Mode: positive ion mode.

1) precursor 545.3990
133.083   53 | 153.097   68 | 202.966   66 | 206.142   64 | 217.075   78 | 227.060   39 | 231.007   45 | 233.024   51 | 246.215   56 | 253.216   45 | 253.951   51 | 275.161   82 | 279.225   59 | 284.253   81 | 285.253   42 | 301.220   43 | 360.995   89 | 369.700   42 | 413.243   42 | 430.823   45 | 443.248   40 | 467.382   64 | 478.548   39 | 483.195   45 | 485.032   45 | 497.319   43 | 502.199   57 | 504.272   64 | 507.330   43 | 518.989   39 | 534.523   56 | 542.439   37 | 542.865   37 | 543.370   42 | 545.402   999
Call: Best ion formula, uncertain: C28H58NaO8+. This ion alone may not settle the call. Retention time: 7.5 min.

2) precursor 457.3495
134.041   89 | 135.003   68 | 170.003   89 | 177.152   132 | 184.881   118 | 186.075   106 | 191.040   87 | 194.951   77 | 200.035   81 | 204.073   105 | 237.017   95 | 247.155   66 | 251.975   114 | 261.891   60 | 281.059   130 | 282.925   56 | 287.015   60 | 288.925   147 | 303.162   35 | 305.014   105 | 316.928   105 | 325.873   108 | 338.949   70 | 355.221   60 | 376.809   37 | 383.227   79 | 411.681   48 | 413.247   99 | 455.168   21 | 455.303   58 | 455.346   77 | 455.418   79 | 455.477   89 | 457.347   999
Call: Best ion formula, uncertain: C24H50NaO6+. This ion alone may not settle the call. Much of the strong signal is not assigned to this ion. Retention time: 7.5 min.

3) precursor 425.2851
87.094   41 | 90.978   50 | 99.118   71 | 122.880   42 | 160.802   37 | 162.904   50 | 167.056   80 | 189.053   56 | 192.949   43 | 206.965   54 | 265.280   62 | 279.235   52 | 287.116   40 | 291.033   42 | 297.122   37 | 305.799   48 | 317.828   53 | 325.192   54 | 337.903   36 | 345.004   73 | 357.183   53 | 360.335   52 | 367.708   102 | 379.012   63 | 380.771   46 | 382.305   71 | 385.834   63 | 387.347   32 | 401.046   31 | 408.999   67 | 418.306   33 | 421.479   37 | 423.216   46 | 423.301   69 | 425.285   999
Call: Best ion formula, uncertain: C22H42NaO6+. This ion alone may not settle the call. Retention time: 7.6 min.

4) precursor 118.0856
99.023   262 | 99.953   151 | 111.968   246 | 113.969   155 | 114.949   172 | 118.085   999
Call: Best ion formula, uncertain: C5H12NO2+. Retention time: 7.6 min.

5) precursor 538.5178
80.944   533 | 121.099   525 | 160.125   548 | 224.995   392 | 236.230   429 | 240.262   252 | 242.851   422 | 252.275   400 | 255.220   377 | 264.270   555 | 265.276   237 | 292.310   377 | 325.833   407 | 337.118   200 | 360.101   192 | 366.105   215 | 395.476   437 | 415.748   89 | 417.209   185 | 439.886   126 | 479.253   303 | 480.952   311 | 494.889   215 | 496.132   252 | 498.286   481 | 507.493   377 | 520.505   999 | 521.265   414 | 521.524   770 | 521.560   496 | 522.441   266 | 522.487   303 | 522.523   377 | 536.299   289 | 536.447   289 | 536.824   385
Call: A weak lead: Cer 34:1;O2, C34H67NO3, [M+H]+. Much of the strong signal is not assigned to this ion. Retention time: 7.7 min.

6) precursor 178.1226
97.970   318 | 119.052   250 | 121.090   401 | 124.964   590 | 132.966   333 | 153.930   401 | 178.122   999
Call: Best ion formula, uncertain: C11H16NO+. A better scan would help confirm this. Much of the strong signal is not assigned to this ion. Retention time: 7.7 min.

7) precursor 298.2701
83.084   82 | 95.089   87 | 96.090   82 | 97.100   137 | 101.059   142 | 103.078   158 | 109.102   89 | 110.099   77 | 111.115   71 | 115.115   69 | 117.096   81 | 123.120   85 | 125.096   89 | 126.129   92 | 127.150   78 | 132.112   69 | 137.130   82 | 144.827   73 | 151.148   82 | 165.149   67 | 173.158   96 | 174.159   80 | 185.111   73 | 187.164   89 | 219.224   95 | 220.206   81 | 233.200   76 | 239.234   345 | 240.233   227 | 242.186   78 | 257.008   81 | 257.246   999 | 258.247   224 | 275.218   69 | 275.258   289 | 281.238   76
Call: Fragments with one fitting formula: 97.100 C7H13+. Retention time: 7.8 min.

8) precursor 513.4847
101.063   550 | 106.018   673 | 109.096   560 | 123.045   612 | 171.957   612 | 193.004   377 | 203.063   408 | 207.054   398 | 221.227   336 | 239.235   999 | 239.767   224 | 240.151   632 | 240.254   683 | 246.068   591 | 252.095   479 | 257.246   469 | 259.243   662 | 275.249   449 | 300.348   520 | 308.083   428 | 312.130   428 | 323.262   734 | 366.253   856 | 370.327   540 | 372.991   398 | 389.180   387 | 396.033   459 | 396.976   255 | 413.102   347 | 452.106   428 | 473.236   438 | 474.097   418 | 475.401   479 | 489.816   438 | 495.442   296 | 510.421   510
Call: Best ion formula, uncertain: C32H65O4+. A better scan would help confirm this. Much of the strong signal is not assigned to this ion. Retention time: 7.8 min.

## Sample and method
Organism or sample type: Homo sapiens
Mass spectrometer: maXis
Extract: ethanol-water (1:1)
Method: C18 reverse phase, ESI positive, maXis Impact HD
Material: skin swab, pinky finger
Title: Forensic study, swabs of hands and objects, 80 volunteers.
